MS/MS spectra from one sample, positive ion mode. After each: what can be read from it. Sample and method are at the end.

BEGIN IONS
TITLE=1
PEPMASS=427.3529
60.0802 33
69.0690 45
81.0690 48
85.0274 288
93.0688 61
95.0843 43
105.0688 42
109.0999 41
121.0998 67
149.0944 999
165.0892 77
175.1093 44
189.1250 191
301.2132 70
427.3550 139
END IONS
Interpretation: Tentative composition C24H47N2O4+. This ion alone may not settle the call. Some main peaks are unassigned, so the spectrum may be mixed. tR 7.3 min.

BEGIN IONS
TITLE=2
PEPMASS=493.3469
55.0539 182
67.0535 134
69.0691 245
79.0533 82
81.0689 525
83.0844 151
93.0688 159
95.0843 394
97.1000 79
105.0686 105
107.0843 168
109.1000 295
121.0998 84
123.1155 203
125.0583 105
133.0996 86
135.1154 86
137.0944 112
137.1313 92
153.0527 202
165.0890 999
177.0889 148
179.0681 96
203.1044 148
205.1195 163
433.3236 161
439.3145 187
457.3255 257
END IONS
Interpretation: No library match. Formula: undetermined. Precursor loses 2 H2O to 457.3255, 3 H2O to 439.3145, C2H4O2 to 433.3236. By mass alone: 79.0533 C6H7+, 69.0691 C5H9+, 67.0535 C5H7+, 55.0539 C4H7+. tR 7.3 min.

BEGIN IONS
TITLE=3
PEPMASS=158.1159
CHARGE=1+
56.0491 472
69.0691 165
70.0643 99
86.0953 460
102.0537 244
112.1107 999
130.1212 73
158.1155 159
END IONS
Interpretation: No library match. Formula: undetermined. Precursor loses CH2O2 to 112.1107, C4H8 to 102.0537. By mass alone: 70.0643 C4H8N+, 69.0691 C5H9+, 56.0491 C3H6N+. tR 7.3 min.

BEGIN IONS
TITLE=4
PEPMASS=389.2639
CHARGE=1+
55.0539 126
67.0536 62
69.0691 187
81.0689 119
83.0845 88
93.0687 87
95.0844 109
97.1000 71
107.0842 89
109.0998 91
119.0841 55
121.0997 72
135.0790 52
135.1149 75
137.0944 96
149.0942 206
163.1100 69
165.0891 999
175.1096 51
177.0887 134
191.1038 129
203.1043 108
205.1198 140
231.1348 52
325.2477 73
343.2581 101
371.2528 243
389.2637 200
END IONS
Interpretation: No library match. Formula: undetermined. Precursor loses H2O to 371.2528, CH2O2 to 343.2581. By mass alone: 69.0691 C5H9+, 67.0536 C5H7+, 55.0539 C4H7+. tR 7.3 min.

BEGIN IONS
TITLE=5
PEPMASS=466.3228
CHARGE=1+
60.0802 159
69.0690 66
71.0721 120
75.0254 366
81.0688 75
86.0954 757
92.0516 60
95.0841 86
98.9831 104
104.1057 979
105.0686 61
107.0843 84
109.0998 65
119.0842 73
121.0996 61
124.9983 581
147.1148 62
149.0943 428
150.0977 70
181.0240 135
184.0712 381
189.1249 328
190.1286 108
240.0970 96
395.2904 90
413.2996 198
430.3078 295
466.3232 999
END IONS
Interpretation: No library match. Formula: undetermined. By mass alone: 69.0690 C5H9+, 60.0802 C3H10N+. tR 7.3 min.

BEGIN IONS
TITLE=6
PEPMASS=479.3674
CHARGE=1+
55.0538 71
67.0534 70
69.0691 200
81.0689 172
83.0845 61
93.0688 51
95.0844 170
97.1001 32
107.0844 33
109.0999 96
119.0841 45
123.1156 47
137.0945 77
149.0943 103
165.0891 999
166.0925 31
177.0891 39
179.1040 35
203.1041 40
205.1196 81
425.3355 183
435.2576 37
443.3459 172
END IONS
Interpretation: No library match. Formula: undetermined. Precursor loses 2 H2O to 443.3459, 3 H2O to 425.3355. By mass alone: 69.0691 C5H9+, 67.0534 C5H7+, 55.0538 C4H7+. tR 7.3 min.

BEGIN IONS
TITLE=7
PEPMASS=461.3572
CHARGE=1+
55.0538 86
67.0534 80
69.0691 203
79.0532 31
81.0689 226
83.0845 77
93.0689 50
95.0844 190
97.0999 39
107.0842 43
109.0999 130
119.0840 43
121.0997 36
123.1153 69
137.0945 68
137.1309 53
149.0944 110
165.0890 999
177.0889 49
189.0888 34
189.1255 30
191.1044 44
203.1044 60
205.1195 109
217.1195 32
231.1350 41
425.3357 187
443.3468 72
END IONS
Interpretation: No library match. Formula: undetermined. Precursor loses 2 H2O to 425.3357. By mass alone: 69.0691 C5H9+, 67.0534 C5H7+, 55.0538 C4H7+. tR 7.3 min.

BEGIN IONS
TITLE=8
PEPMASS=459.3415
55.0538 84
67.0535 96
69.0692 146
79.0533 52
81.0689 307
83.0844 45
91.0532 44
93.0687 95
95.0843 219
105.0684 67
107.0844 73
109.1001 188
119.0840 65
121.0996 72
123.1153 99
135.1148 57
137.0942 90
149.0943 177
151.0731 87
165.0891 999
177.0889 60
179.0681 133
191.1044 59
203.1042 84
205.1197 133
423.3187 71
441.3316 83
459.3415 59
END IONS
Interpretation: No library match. Formula: undetermined. By mass alone: 69.0692 C5H9+, 67.0535 C5H7+, 55.0538 C4H7+. tR 7.4 min.

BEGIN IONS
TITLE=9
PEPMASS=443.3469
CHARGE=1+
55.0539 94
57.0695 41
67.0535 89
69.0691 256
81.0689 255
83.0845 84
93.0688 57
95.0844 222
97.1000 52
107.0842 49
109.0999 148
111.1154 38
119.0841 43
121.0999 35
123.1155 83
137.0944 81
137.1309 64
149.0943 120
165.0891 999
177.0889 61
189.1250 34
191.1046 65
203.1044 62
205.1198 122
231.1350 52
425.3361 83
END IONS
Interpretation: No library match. Formula: undetermined. By mass alone: 69.0691 C5H9+, 67.0535 C5H7+, 55.0539 C4H7+. tR 7.4 min.

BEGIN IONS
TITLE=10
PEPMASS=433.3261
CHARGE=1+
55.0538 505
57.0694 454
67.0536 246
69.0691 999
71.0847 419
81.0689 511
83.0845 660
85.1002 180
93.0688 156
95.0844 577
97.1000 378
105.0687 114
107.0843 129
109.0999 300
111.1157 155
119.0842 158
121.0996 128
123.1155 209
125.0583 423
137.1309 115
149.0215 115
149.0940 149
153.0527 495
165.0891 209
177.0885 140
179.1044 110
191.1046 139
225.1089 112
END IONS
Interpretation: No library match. Formula: undetermined. By mass alone: 71.0847 C5H11+, 69.0691 C5H9+, 67.0536 C5H7+, 57.0694 C4H9+, 55.0538 C4H7+. tR 7.4 min.

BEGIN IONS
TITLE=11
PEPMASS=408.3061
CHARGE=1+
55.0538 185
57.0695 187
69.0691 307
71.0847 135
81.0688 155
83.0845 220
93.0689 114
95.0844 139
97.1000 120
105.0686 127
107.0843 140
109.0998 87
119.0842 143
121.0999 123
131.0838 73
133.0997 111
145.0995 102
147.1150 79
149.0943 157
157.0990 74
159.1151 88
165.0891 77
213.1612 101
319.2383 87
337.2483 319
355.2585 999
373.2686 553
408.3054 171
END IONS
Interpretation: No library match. Formula: undetermined. Precursor loses H2O + NH3 to 373.2686. By mass alone: 71.0847 C5H11+, 69.0691 C5H9+, 57.0695 C4H9+, 55.0538 C4H7+. tR 7.4 min.

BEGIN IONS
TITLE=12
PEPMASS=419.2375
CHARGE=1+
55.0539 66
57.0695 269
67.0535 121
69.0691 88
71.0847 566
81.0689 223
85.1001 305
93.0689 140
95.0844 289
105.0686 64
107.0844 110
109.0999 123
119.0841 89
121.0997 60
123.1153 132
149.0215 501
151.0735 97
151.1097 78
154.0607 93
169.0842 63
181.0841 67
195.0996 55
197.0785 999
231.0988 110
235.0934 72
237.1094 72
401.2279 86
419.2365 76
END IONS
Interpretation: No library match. Formula: undetermined. By mass alone: 154.0607 C6H8N3O2+, 71.0847 C5H11+, 69.0691 C5H9+, 67.0535 C5H7+, 57.0695 C4H9+, 55.0539 C4H7+. tR 7.5 min.

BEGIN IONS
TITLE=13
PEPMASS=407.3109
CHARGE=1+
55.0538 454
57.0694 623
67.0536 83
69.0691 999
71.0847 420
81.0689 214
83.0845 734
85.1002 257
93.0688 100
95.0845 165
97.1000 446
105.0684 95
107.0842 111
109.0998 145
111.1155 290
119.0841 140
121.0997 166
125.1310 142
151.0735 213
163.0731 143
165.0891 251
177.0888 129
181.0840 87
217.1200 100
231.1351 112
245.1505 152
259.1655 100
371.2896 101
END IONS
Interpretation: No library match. Formula: undetermined. Precursor loses 2 H2O to 371.2896. By mass alone: 71.0847 C5H11+, 69.0691 C5H9+, 67.0536 C5H7+, 57.0694 C4H9+, 55.0538 C4H7+. tR 7.5 min.

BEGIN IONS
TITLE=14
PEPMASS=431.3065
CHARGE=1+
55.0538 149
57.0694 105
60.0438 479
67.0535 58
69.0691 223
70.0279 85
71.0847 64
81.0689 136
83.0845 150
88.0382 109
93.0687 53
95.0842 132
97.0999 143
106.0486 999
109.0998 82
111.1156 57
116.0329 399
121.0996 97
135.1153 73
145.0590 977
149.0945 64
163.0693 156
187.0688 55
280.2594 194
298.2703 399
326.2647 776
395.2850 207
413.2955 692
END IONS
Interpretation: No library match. Formula: undetermined. Precursor loses H2O to 413.2955, 2 H2O to 395.2850. By mass alone: 71.0847 C5H11+, 70.0279 C3H4NO+, 69.0691 C5H9+, 67.0535 C5H7+, 60.0438 C2H6NO+, 57.0694 C4H9+, 55.0538 C4H7+. tR 7.5 min.

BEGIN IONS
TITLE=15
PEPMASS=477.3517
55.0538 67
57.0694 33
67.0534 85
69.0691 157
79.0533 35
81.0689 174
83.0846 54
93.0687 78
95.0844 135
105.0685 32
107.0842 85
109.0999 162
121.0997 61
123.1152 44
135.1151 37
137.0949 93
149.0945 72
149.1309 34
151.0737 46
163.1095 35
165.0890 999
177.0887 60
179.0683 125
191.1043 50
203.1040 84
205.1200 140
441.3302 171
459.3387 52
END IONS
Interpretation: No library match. Formula: undetermined. Precursor loses 2 H2O to 441.3302. By mass alone: 69.0691 C5H9+, 67.0534 C5H7+, 55.0538 C4H7+. tR 7.5 min.

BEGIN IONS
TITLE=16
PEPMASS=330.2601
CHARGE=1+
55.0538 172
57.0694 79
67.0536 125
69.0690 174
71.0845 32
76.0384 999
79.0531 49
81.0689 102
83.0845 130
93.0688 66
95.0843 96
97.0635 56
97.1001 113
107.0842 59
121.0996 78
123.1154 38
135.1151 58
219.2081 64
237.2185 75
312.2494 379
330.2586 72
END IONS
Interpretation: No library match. Formula: undetermined. Precursor loses H2O to 312.2494. By mass alone: 76.0384 C2H6NO2+, 69.0690 C5H9+, 67.0536 C5H7+, 57.0694 C4H9+, 55.0538 C4H7+. tR 7.6 min.

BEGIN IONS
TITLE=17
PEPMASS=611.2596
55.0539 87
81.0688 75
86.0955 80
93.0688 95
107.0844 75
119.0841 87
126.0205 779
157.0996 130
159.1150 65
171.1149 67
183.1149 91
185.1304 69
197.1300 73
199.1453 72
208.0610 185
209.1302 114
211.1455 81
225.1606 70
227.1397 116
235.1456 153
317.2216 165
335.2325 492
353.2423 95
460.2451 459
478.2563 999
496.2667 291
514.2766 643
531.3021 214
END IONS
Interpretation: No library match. Formula: undetermined. Precursor loses SO3 to 531.3021. By mass alone: 55.0539 C4H7+. tR 7.6 min.

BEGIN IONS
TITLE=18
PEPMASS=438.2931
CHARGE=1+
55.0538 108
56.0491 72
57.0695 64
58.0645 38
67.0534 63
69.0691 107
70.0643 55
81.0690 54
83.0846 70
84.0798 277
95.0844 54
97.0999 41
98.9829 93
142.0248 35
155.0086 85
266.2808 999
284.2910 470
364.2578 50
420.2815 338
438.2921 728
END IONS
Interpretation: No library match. Formula: undetermined. Precursor loses H2O to 420.2815. By mass alone: 81.0690 C6H9+, 70.0643 C4H8N+, 69.0691 C5H9+, 67.0534 C5H7+, 57.0695 C4H9+, 56.0491 C3H6N+, 55.0538 C4H7+. tR 7.6 min.

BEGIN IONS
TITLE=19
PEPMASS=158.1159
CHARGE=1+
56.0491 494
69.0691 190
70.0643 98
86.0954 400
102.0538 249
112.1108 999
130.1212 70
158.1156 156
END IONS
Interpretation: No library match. Formula: undetermined. Precursor loses CH2O2 to 112.1108, C4H8 to 102.0538. By mass alone: 70.0643 C4H8N+, 69.0691 C5H9+, 56.0491 C3H6N+. tR 7.7 min.

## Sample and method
Source: Mus musculus
Mass spectrometer: Q Exactive
Data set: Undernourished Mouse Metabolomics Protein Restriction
